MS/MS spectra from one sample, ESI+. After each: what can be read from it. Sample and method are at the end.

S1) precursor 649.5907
81.0709 2 C6H9+
243.2096 1 C18H27+
287.2726 1 C21H35+
347.2904 2
361.3103 12 C24H41O2+
369.3511 29 C27H45+
373.3080 7 C25H41O2+
387.3245 1 C26H43O2+
649.5915 100 C45H77O2+ precursor
Best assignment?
A weak lead: CE 18:2, C45H76O2, [M+H]+. (p = 0.57). Retention time: 10.8 min.

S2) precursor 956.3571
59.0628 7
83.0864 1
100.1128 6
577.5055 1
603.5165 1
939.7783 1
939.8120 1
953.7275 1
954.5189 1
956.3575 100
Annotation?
By mass alone: 100.1128 C6H14N+, 83.0864 C6H11+. Retention time: 10.5 min.

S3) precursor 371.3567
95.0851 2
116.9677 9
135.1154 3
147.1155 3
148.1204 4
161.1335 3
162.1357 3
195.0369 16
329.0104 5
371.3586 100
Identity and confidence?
By mass alone: 161.1335 C12H17+. Retention time: 10.6 min.

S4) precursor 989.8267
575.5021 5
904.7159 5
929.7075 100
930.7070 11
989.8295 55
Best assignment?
Tentative composition C63H109N2O6+. Another ion of the same compound would help confirm this. Much of the strong signal is not assigned to this ion. Retention time: 10.4 min.

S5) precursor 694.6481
369.3519 79 C27H45+
579.5339 100
694.6460 22 C47H84NO2+ precursor
What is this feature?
Tentative composition C47H84NO2+. Class: Steroids and steroid derivatives. (p = 0.78). Retention time: 11.1 min.

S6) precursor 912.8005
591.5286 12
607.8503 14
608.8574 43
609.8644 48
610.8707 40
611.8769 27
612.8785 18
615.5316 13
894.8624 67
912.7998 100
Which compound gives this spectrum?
Tentative composition C58H106NO6+. Much of the strong signal is not assigned to this ion. Retention time: 10.5 min.

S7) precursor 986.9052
100.1142 58
603.5312 70 C39H71O4+
657.5742 48
659.5866 51
659.6163 44 C40H83O6+
687.6144 67
689.6337 60
793.2284 67
969.8519 100
969.8826 57 C63H117O6+ loss of NH3
Best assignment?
The ion is C63H120NO6+. Class: Glycerolipids. (p = 1.00). Retention time: 11.0 min.

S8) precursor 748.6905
83.0860 2 C6H11+
100.1126 41
319.1924 6
320.1969 4
369.3509 4 C27H45+
370.3565 5
379.2143 2
748.6929 100 C51H90NO2+ precursor
Which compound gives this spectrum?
Tentative composition C51H90NO2+. (p = 0.43). Retention time: 10.8 min.

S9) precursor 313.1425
91.0553 100 C7H7+
105.0297 13
121.0305 6
149.0229 91 C8H5O3+ loss of C11H16O
205.0881 20
226.9882 7
239.0710 8 C15H11O3+ loss of C4H10O
269.0391 8
284.0969 6
295.0873 13
Identity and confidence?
Likely Benzyl butyl phthalate, CCCCOC(=O)c1ccccc1C(=O)OCc1ccccc1 or a close isomer (C19H20O4, [M+H]+). A better scan would help confirm this. (p = 0.84). Retention time: 11.2 min.
Possible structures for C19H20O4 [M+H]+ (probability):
- Benzyl butyl phthalate, CCCCOC(=O)c1ccccc1C(=O)OCc1ccccc1: 84%
- other: 16%

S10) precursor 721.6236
59.0640 18
288.2414 5
369.3382 7 C23H45O3+
369.3586 8
451.2328 11
565.4307 5
580.5341 18
639.4995 15
704.6220 24
721.6312 100 C47H81N2O3+ precursor
Annotation?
Tentative composition C47H81N2O3+. Another ion of the same compound would help confirm this. (p = 0.61). Retention time: 10.1 min.

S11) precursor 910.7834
264.2684 3 C18H34N+
563.5018 6 C36H67O4+
565.5094 3
589.5153 8 C38H69O4+
623.5009 3 C41H67O4+
630.6169 15 C42H80NO2+
828.7114 7 C52H94NO6+ loss of C6H10
892.8438 20
893.7476 4
910.7845 100 C58H104NO6+ precursor
Which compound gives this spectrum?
The ion is C58H104NO6+. Class: Glycerolipids. (p = 0.99). Retention time: 10.4 min.

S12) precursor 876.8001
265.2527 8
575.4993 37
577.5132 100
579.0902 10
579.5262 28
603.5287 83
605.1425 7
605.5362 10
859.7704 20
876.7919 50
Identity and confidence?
The ion is C55H106NO6+. A better scan would help confirm this. Retention time: 10.7 min.

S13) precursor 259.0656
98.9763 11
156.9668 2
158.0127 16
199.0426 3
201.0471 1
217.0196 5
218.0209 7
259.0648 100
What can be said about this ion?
Reads as iron adduct ion (FeC13H17NO+). (p = 0.67). Retention time: 11.2 min.

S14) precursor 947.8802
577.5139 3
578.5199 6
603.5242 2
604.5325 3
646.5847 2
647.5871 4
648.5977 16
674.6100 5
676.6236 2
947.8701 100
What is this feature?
Tentative composition C60H116NO6+. The selected precursor is its M+1 isotope peak. (p = 0.74). Retention time: 11.2 min.

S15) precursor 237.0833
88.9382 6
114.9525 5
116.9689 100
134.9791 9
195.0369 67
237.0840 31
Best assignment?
Reads as calcium adduct ion (CaC8H21O3S+). (p = 0.93). Retention time: 11.1 min.

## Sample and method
Species: Homo sapiens
Clinical group: healthy control
Material: fasted plasma
Method: positive mode QTOF
Dataset: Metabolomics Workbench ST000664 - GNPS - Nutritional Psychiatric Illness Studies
